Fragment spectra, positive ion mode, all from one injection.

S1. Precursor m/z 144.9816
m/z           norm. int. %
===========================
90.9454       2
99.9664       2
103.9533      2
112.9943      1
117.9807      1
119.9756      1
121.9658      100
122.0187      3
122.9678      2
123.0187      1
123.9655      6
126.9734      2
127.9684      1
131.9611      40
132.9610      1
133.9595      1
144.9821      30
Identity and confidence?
Likely inorganic or metal-containing ion. Elutes at 255 s.

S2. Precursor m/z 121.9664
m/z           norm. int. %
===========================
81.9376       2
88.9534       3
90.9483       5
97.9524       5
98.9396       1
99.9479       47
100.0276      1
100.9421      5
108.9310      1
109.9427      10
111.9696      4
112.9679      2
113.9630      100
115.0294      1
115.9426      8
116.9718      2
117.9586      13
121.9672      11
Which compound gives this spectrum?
Likely inorganic or metal-containing ion. Elutes at 256 s.

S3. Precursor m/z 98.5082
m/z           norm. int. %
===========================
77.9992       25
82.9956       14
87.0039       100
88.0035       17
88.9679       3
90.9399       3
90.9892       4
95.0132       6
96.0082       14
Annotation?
No confident match or formula. Elutes at 256 s.

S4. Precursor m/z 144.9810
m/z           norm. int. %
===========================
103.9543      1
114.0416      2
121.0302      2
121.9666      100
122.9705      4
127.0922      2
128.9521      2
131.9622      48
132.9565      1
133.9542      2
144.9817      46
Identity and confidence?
Likely inorganic or metal-containing ion. Elutes at 257 s.

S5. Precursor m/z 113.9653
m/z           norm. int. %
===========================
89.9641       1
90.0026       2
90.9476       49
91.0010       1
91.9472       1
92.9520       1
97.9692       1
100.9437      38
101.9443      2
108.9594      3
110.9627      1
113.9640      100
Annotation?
Probably not a sample metabolite as such: iron adduct ion, FeC2H4NO+. Elutes at 260 s.

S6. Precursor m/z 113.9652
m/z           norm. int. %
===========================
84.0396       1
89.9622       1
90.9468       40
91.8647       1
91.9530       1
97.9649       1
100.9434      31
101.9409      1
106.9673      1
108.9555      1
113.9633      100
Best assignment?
Probably not a sample metabolite as such: iron adduct ion, FeC2H4NO+. Elutes at 262 s.

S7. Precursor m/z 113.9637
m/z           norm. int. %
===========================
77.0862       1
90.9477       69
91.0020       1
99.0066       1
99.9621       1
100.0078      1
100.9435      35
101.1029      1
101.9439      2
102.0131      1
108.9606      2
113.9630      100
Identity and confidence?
Likely inorganic or metal-containing ion. Elutes at 263 s.

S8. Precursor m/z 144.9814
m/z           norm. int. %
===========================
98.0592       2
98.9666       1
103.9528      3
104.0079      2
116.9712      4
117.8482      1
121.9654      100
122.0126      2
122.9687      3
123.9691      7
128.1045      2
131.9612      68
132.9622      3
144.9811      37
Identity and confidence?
Likely inorganic or metal-containing ion. Elutes at 271 s.

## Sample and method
Instrument: maXis
Study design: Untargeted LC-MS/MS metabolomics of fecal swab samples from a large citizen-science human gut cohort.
Run type: blank
Study: AmericanGut3K dataset
Keywords: Fecal
